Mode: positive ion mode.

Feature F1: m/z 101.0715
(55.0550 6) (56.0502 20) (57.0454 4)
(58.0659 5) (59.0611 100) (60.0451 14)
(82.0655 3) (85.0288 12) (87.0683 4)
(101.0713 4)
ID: Likely formula C4H8N2O ([M+H]+, ion C4H9N2O+). Eluted at 5.6 min.
Peak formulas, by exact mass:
- 56.0502: C3H6N+
- 58.0659: C3H8N+
- 59.0611: C2H7N2+
- 60.0451: C2H6NO+
- 101.0713: C4H9N2O+ precursor

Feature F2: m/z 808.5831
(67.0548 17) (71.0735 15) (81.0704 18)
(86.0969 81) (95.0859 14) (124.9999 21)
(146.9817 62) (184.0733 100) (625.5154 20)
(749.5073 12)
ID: Tentative composition C44H84NNaO8P+. Class: Glycerophospholipids. Eluted at 5.5 min.
Peak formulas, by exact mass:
- 67.0548: C5H7+
- 81.0704: C6H9+
- 86.0969: C5H12N+
- 95.0859: C7H11+
- 146.9817: C2H5NaO4P+
- 749.5073: C41H75NaO8P+

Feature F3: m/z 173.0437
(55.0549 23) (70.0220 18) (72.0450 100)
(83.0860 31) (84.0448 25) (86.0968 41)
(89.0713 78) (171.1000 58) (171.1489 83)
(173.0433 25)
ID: Tentative composition C6H6N4NaO+. Another ion of the same compound would help confirm this. Some main peaks are unassigned, so the spectrum may be mixed. Eluted at 5.4 min.

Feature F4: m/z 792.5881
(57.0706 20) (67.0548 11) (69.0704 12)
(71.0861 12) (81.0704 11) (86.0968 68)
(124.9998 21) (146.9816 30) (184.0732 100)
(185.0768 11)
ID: Likely the lipid PC O-38:6 (C46H82NO7P, [M+H]+). Eluted at 5.5 min.
Peak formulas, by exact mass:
- 57.0706: C4H9+
- 67.0548: C5H7+
- 69.0704: C5H9+
- 71.0861: C5H11+
- 81.0704: C6H9+
- 86.0968: C5H12N+
- 124.9998: C2H6O4P+
- 184.0732: C5H15NO4P+

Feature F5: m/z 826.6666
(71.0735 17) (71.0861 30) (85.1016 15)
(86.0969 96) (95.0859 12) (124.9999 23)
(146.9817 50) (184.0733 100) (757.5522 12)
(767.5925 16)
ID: Losses from the precursor: C3H9N to 767.5925. Fragments with one fitting formula: 95.0859 C7H11+, 86.0969 C5H12N+, 85.1016 C6H13+, 71.0861 C5H11+. Formula: undetermined. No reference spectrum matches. Eluted at 5.5 min.

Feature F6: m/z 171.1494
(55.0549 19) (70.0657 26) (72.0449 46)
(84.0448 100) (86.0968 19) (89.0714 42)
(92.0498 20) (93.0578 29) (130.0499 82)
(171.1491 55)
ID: Tentative composition C9H19N2O+. Eluted at 5.7 min.
Peak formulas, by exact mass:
- 55.0549: C4H7+
- 70.0657: C4H8N+
- 72.0449: C3H6NO+
- 84.0448: C4H6NO+
- 86.0968: C5H12N+
- 89.0714: C3H9N2O+
- 92.0498: C6H6N+
- 93.0578: C6H7N+•
- 171.1491: C9H19N2O+ precursor

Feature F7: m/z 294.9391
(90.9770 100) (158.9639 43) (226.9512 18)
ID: Likely inorganic or metal-containing ion. Eluted at 5.6 min.

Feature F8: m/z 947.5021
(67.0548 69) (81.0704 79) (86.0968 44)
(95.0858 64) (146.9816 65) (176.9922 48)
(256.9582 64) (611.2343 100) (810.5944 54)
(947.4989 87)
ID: Fragments with one fitting formula: 95.0858 C7H11+, 86.0968 C5H12N+, 81.0704 C6H9+, 67.0548 C5H7+. Formula: undetermined. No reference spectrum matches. Eluted at 5.5 min.

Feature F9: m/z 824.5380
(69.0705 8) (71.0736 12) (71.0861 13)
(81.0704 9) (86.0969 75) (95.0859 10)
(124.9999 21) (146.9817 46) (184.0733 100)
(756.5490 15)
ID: Tentative composition C43H80NNaO10P+. Another ion of the same compound would help confirm this. Eluted at 5.5 min.
Peak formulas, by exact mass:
- 69.0705: C5H9+
- 71.0861: C5H11+
- 81.0704: C6H9+
- 86.0969: C5H12N+
- 95.0859: C7H11+
- 146.9817: C2H5NaO4P+

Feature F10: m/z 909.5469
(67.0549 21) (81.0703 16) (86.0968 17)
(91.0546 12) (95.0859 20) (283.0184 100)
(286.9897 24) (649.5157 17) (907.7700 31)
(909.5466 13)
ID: Fragments with one fitting formula: 95.0859 C7H11+, 91.0546 C7H7+, 86.0968 C5H12N+, 81.0703 C6H9+, 67.0549 C5H7+. Formula: undetermined. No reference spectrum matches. Eluted at 5.5 min.

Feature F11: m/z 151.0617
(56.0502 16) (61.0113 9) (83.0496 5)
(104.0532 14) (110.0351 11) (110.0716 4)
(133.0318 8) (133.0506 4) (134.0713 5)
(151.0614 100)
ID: Composition C6H7N4O+; not identified further. Eluted at 5.6 min.

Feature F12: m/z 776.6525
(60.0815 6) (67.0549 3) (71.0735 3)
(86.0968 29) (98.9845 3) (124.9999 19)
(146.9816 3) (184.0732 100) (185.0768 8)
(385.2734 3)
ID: Likely the lipid PC O-36:0 (C44H90NO7P, [M+H]+). Eluted at 5.6 min.
Peak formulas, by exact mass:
- 60.0815: C3H10N+
- 86.0968: C5H12N+
- 124.9999: C2H6O4P+
- 184.0732: C5H15NO4P+

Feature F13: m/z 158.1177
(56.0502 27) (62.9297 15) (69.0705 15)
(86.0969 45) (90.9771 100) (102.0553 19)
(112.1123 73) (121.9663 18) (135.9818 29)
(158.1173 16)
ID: Likely formula C8H15NO2 ([M+H]+, ion C8H16NO2+). Class: Carboxylic acids and derivatives. Eluted at 5.5 min.
Peak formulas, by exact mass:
- 56.0502: C3H6N+
- 69.0705: C5H9+
- 86.0969: C5H12N+
- 102.0553: C4H8NO2+
- 112.1123: C7H14N+
- 158.1173: C8H16NO2+ precursor
Possible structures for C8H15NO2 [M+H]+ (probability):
- 2-(ethenylamino)-4-methylpentanoic acid, C=CNC(CC(C)C)C(=O)O, p=13%
- 2-methyl-4-(2-methylpropyl)-1,3-oxazolidin-5-one, CC(C)CC1NC(C)OC1=O, p=12%
- none of these, p=75%

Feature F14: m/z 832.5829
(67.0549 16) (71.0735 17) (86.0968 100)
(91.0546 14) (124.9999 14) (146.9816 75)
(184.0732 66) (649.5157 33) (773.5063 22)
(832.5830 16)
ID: Tentative composition C46H84NNaO8P+. Class: Glycerophospholipids. Eluted at 5.6 min.
Peak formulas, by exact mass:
- 67.0549: C5H7+
- 86.0968: C5H12N+
- 91.0546: C7H7+
- 146.9816: C2H5NaO4P+
- 832.5830: C46H84NNaO8P+ precursor

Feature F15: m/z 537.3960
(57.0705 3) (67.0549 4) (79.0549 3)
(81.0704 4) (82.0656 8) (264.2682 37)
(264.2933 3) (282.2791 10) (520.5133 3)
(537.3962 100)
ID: Fragments with one fitting formula: 82.0656 C5H8N+, 81.0704 C6H9+, 79.0549 C6H7+, 67.0549 C5H7+, 57.0705 C4H9+. Formula: undetermined. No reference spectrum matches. Eluted at 5.4 min.

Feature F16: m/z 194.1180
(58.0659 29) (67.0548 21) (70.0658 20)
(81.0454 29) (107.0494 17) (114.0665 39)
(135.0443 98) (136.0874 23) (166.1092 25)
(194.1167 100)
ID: Likely formula C11H15NO2 ([M+H]+, ion C11H16NO2+). Eluted at 5.5 min.

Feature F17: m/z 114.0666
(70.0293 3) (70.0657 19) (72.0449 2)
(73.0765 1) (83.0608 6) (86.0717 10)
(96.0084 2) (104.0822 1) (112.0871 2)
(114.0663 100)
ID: Composition C4H8N3O+; not identified further. Eluted at 5.4 min.

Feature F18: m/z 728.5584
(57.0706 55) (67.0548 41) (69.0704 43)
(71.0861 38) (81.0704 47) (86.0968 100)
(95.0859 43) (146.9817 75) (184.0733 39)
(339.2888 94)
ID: Composition C41H79NO7P+; not identified further. Class: Glycerophospholipids. A better scan would help confirm this. Eluted at 5.5 min.
Peak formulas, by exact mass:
- 57.0706: C4H9+
- 67.0548: C5H7+
- 69.0704: C5H9+
- 71.0861: C5H11+
- 81.0704: C6H9+
- 86.0968: C5H12N+
- 95.0859: C7H11+
- 184.0733: C5H15NO4P+
- 339.2888: C21H39O3+

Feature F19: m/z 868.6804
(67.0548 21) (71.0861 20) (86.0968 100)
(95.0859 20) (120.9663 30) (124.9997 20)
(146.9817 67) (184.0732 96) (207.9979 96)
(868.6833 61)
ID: Likely formula C50H94NO8P ([M+H]+, ion C50H95NO8P+). Class: Glycerophospholipids. A better scan would help confirm this. Eluted at 5.6 min.
Peak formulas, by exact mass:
- 67.0548: C5H7+
- 71.0861: C5H11+
- 86.0968: C5H12N+
- 95.0859: C7H11+
- 124.9997: C2H6O4P+
- 184.0732: C5H15NO4P+
- 868.6833: C50H95NO8P+ precursor

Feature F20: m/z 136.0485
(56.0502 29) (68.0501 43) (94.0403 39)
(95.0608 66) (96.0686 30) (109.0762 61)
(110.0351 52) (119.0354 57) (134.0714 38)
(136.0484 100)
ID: Composition C4H7N3NaO+; not identified further. Another ion of the same compound would help confirm this. Eluted at 5.5 min.

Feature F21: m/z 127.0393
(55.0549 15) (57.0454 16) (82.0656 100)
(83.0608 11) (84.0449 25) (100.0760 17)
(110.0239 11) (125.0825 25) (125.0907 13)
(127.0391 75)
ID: Tentative composition C6H7O3+. A better scan would help confirm this. Some main peaks are unassigned, so the spectrum may be mixed. Eluted at 5.6 min.

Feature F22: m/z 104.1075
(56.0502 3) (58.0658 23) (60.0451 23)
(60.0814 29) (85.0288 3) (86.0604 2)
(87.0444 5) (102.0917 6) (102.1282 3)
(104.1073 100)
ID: Tentative composition C5H14NO+. May be an in-source fragment. Eluted at 5.7 min.
Peak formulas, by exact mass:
- 56.0502: C3H6N+
- 58.0658: C3H8N+
- 60.0451: C2H6NO+
- 60.0814: C3H10N+
- 104.1073: C5H14NO+ precursor

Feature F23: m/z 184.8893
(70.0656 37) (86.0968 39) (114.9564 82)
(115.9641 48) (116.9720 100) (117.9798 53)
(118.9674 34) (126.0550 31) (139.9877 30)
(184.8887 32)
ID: Formula: undetermined. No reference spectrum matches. Eluted at 5.7 min.

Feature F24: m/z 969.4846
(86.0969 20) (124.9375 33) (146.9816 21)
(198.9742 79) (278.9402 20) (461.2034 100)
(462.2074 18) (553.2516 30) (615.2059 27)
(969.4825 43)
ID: Fragments with one fitting formula: 86.0969 C5H12N+. Commonly read as 86.0969 (leucine or isoleucine immonium), though other structures fit. Formula: undetermined. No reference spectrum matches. Eluted at 5.6 min.

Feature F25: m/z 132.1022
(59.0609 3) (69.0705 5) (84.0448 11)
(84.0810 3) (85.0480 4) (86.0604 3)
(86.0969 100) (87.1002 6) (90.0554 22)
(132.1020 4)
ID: Tentatively Leucine, CC(C)CC(N)C(=O)O or a related isomer (C6H13NO2, [M+H]+). Class: Carboxylic acids and derivatives. Eluted at 5.6 min.
Peak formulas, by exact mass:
- 69.0705: C5H9+
- 84.0448: C4H6NO+
- 86.0969: C5H12N+
- 90.0554: C3H8NO2+
- 132.1020: C6H14NO2+ precursor
Possible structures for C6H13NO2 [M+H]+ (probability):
- Leucine, CC(C)CC(N)C(=O)O, p=65%
- Isoleucine, CCC(C)C(N)C(=O)O, p=5%
- none of these, p=30%

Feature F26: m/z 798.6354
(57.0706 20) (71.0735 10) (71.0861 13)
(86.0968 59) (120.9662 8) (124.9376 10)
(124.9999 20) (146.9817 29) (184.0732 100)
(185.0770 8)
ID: Likely the lipid PC O-38:3 (C46H88NO7P, [M+H]+). A better scan would help confirm this. Eluted at 5.6 min.
Peak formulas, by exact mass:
- 57.0706: C4H9+
- 71.0861: C5H11+
- 86.0968: C5H12N+
- 124.9999: C2H6O4P+
- 184.0732: C5H15NO4P+

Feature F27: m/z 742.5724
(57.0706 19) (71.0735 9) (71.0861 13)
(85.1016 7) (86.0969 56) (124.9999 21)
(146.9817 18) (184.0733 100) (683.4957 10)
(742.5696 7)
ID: Tentative composition C40H82NNaO7P+. Eluted at 5.5 min.
Peak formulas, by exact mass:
- 57.0706: C4H9+
- 71.0861: C5H11+
- 85.1016: C6H13+
- 86.0969: C5H12N+
- 146.9817: C2H5NaO4P+
- 742.5696: C40H82NNaO7P+ precursor

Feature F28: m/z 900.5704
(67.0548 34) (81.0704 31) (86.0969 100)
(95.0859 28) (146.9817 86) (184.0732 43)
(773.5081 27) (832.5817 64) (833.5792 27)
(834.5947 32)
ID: Tentative composition C49H84NNaO10P+. Another ion of the same compound would help confirm this. Eluted at 5.5 min.
Peak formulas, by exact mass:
- 67.0548: C5H7+
- 81.0704: C6H9+
- 86.0969: C5H12N+
- 95.0859: C7H11+
- 146.9817: C2H5NaO4P+
- 773.5081: C43H75NaO8P+

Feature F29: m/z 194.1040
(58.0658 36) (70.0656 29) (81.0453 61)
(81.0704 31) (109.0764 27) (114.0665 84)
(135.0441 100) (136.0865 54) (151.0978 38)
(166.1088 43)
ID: Tentative composition C8H12N5O+. The call may need more than this one scan. Eluted at 5.4 min.
Peak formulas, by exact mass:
- 58.0658: C3H8N+
- 70.0656: C4H8N+
- 81.0453: C4H5N2+
- 109.0764: C6H9N2+
- 114.0665: C4H8N3O+
- 136.0865: C7H10N3+
- 151.0978: C7H11N4+
- 166.1088: C7H12N5+

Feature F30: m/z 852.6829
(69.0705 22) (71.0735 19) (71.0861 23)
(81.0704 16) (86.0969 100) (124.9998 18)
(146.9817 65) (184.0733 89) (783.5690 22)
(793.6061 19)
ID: A weak lead: PC 42:2, C50H96NO8P, [M+H-H2O]+. Another ion of the same compound would help confirm this. Eluted at 5.5 min.
Peak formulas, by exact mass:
- 69.0705: C5H9+
- 71.0861: C5H11+
- 81.0704: C6H9+
- 86.0969: C5H12N+
- 124.9998: C2H6O4P+
- 184.0733: C5H15NO4P+

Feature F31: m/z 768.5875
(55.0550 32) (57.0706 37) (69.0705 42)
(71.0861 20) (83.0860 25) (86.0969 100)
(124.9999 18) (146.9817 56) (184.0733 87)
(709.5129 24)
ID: Tentative composition C44H83NO7P+. Class: Glycerophospholipids. Eluted at 5.6 min.
Peak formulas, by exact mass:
- 55.0550: C4H7+
- 57.0706: C4H9+
- 69.0705: C5H9+
- 71.0861: C5H11+
- 83.0860: C6H11+
- 86.0969: C5H12N+
- 124.9999: C2H6O4P+
- 184.0733: C5H15NO4P+

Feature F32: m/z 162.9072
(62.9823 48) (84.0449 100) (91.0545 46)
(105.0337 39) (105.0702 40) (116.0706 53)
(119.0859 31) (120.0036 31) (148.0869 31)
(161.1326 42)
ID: Formula: undetermined. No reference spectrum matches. Eluted at 5.6 min.

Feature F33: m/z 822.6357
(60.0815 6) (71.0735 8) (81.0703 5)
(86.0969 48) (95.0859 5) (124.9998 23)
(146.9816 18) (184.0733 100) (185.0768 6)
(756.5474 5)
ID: Likely the lipid PC O-40:5 (C48H88NO7P, [M+H]+). Eluted at 5.4 min.
Peak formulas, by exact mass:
- 60.0815: C3H10N+
- 81.0703: C6H9+
- 86.0969: C5H12N+
- 95.0859: C7H11+
- 124.9998: C2H6O4P+
- 184.0733: C5H15NO4P+

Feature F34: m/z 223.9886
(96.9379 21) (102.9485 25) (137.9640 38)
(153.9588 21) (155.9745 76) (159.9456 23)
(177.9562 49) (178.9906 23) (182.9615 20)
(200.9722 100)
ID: Likely inorganic or metal-containing ion. Eluted at 5.7 min.

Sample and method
Instrument: Q Exactive Plus
This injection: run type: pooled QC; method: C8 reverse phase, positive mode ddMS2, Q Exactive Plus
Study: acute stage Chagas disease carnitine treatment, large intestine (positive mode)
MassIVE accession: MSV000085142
